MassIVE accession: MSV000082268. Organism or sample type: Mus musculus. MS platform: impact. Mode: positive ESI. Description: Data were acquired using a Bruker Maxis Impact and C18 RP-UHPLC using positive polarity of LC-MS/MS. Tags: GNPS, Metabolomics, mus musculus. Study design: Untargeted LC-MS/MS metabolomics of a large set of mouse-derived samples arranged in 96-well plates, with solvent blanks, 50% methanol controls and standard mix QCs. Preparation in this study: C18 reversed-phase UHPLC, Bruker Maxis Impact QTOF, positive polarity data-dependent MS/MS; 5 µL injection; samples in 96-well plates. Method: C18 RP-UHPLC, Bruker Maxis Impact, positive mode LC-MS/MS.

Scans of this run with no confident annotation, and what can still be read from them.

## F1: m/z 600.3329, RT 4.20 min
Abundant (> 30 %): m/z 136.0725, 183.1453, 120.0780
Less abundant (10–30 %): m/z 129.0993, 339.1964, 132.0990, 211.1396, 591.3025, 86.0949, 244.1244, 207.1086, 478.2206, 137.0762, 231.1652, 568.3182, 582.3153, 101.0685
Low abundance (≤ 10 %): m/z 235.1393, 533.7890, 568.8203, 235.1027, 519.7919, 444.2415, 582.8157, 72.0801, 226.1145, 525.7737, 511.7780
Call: Small ions: 86.0949 C5H12N+, 72.0801 C4H10N+. Commonly read as 86.0949 (leucine or isoleucine immonium), though other structures fit. No formula scored well. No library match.

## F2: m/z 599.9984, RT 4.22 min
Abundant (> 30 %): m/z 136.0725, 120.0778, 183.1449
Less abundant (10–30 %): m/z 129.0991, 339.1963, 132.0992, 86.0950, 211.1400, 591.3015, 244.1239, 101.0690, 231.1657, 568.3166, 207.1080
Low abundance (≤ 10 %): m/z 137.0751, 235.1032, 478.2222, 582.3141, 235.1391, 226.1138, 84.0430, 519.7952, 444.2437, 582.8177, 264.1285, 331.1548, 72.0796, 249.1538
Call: Small ions: 86.0950 C5H12N+, 72.0796 C4H10N+. Commonly read as 86.0950 (leucine or isoleucine immonium), though other structures fit. No formula scored well. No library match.

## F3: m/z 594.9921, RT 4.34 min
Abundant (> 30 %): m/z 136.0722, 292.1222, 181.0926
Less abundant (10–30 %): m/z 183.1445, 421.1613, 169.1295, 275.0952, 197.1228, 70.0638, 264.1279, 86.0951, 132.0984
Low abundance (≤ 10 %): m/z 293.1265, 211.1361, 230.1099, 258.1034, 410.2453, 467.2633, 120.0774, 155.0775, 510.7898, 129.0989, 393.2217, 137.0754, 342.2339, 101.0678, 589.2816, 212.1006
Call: Small ions: 86.0951 C5H12N+, 70.0638 C4H8N+. Commonly read as 70.0638 (proline immonium), though other structures fit. No formula scored well. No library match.
